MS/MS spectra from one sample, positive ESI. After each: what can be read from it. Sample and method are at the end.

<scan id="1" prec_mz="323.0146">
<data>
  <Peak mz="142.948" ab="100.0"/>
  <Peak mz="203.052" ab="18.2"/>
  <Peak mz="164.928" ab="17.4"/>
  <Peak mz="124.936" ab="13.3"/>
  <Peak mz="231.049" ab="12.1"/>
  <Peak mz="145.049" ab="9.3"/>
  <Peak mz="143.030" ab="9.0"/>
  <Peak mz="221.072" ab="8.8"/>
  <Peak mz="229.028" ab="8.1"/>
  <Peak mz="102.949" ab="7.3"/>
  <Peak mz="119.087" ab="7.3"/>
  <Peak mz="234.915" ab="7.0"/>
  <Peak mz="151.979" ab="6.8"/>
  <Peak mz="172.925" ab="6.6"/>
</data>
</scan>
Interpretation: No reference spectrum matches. No confident formula. Neutral losses: C6H12O6 to 142.948. It comes off at 19 s.

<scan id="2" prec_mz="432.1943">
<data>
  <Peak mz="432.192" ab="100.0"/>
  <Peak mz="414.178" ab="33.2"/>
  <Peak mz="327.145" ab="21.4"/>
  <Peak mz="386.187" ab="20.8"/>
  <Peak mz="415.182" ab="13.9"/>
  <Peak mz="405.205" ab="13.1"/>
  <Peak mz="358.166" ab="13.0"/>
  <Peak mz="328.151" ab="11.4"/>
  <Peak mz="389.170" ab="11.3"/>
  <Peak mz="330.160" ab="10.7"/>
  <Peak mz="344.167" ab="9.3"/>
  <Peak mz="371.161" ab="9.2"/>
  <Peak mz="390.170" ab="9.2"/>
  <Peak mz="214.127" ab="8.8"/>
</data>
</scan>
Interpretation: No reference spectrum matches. No confident formula. Neutral losses: H2O to 414.178, CH2O2 to 386.187. It comes off at 548 s.

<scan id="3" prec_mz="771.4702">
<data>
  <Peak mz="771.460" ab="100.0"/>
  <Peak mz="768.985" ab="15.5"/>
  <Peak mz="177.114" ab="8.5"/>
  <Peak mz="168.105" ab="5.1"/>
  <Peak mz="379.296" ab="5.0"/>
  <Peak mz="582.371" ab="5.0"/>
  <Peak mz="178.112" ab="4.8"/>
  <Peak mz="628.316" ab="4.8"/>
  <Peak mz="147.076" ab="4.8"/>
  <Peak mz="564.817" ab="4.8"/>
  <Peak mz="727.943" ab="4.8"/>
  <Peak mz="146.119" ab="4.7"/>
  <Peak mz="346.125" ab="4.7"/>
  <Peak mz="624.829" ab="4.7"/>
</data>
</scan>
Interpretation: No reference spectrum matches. No confident formula. It comes off at 580 s.

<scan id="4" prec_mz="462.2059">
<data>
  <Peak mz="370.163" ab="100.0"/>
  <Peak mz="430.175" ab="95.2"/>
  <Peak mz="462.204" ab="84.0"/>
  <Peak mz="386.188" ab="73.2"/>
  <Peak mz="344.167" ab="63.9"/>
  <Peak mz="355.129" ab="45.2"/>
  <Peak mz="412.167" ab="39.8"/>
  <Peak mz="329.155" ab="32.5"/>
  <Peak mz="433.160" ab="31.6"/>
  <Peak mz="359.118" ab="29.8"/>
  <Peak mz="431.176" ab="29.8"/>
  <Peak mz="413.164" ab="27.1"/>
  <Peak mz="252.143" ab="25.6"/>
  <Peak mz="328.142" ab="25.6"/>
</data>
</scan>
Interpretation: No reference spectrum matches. Candidate ion formulas, none certain: C23H32N3O5S+ 0.19. Neutral losses: CH4O to 430.175. It comes off at 621 s.

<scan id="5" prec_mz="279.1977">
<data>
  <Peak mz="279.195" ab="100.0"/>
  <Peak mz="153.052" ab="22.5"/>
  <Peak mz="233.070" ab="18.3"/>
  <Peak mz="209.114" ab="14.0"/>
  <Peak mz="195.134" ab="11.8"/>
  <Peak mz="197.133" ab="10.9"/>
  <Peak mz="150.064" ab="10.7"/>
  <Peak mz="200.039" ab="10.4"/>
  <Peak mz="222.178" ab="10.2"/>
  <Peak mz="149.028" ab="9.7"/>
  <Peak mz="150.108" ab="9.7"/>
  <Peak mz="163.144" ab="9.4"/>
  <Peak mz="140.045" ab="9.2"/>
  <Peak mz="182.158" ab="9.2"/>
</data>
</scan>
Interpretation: Ion formula probably C17H27O3+. This scan alone may not settle the call. It comes off at 638 s.

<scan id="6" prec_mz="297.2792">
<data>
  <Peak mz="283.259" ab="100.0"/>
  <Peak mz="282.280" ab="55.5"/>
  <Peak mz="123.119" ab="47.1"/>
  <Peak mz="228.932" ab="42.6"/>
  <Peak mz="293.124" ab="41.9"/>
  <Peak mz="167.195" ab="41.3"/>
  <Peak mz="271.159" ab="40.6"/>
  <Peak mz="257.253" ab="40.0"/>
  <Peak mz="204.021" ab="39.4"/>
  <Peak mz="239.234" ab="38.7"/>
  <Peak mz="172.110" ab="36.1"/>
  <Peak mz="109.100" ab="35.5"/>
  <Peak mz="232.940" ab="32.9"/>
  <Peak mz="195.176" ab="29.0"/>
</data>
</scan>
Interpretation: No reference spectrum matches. No confident formula. It comes off at 648 s.

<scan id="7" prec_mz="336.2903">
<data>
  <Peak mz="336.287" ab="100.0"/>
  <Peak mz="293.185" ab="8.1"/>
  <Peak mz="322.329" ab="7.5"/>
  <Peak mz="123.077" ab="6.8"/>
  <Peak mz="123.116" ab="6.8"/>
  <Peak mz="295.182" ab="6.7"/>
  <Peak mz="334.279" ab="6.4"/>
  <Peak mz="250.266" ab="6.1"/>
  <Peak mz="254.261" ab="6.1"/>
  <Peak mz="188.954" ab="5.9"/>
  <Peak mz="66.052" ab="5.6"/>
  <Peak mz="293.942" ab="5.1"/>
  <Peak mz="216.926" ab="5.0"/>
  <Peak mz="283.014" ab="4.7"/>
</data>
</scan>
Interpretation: Ion formula C19H39NNaO2+; adduct and structure open. This ion alone may not settle the call. It comes off at 681 s.

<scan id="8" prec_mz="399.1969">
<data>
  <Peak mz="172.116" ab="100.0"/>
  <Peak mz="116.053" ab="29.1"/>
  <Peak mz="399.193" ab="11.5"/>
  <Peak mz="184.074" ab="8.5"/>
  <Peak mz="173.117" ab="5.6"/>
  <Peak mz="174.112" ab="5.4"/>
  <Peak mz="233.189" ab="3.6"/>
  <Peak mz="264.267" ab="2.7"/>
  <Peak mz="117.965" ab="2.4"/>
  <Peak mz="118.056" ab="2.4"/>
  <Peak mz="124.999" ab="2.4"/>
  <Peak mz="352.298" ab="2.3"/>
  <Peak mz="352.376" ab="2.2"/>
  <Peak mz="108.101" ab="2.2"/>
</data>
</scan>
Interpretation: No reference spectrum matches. Candidate ion formulas, none certain: C19H31N2O5S+ 0.10. It comes off at 754 s.

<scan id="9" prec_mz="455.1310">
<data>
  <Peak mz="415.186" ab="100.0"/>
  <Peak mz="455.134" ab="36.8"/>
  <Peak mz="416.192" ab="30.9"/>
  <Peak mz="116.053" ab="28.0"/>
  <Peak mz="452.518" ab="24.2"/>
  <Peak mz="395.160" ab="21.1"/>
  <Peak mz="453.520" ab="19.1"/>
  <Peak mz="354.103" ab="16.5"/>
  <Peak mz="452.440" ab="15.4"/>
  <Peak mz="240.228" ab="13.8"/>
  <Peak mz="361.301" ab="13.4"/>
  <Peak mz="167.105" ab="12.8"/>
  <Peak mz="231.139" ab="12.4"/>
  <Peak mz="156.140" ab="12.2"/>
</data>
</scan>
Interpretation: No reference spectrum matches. No confident formula. It comes off at 759 s.

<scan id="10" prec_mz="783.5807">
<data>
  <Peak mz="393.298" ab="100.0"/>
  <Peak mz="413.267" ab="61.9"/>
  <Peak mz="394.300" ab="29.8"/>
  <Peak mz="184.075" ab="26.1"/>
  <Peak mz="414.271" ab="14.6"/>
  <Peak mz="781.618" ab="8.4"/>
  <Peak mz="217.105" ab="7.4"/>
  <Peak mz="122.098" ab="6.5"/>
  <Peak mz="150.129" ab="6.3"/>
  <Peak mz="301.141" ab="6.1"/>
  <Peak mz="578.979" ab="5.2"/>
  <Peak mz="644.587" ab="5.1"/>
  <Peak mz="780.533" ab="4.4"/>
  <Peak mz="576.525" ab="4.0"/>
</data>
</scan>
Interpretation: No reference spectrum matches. No confident formula. Low-mass fragments fit 150.129 C10H16N+, 122.098 C8H12N+. It comes off at 796 s.

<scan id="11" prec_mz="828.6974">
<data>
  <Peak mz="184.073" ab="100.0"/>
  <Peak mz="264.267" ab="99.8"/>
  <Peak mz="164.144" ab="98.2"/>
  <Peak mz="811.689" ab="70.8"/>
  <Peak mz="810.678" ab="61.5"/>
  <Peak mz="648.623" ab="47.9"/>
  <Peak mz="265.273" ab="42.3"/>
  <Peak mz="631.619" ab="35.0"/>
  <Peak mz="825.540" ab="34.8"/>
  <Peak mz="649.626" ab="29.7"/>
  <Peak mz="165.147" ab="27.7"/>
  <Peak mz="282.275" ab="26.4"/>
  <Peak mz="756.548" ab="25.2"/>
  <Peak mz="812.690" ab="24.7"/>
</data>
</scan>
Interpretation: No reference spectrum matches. No confident formula. Neutral losses: H2O to 810.678, C6H12O6 to 648.623. Low-mass fragments fit 164.144 C11H18N+. It comes off at 807 s.

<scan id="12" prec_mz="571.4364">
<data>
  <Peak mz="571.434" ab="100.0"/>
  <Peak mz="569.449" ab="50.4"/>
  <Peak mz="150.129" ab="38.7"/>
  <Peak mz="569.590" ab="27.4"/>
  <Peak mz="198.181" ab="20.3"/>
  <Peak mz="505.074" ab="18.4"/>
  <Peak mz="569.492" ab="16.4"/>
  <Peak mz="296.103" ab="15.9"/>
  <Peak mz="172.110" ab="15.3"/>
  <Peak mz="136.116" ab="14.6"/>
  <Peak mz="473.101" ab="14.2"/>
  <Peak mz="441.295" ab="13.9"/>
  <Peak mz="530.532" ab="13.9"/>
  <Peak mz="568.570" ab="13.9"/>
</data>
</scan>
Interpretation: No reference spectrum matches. No confident formula. It comes off at 817 s.

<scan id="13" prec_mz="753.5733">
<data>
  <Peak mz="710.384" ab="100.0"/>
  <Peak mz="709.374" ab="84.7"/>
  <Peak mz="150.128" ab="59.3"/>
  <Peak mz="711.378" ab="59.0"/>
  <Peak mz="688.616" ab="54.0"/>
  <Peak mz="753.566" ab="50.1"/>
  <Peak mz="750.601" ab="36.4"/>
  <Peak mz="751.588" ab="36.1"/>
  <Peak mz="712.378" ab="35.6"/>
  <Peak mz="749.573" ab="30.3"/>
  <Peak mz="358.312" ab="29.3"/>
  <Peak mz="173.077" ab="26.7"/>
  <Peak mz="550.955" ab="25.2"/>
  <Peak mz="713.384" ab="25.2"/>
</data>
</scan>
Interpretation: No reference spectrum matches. No confident formula. Low-mass fragments fit 150.128 C10H16N+. It comes off at 852 s.

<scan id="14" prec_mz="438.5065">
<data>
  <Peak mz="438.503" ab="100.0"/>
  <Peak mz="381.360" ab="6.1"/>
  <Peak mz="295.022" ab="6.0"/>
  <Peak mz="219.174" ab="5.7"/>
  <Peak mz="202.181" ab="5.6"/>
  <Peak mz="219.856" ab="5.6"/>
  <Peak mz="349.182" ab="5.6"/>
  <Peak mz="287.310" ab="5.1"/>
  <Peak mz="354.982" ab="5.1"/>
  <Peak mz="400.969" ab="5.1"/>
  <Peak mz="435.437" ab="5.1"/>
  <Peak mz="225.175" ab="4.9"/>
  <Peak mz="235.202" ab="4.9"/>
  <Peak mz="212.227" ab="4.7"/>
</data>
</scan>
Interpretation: Ion formula probably C30H64N+. This scan alone may not settle the call. It comes off at 857 s.

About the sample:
Source given for the study: mixed oral bacterial isolates
Instrument: maXis
Material: biofilm extract
Study: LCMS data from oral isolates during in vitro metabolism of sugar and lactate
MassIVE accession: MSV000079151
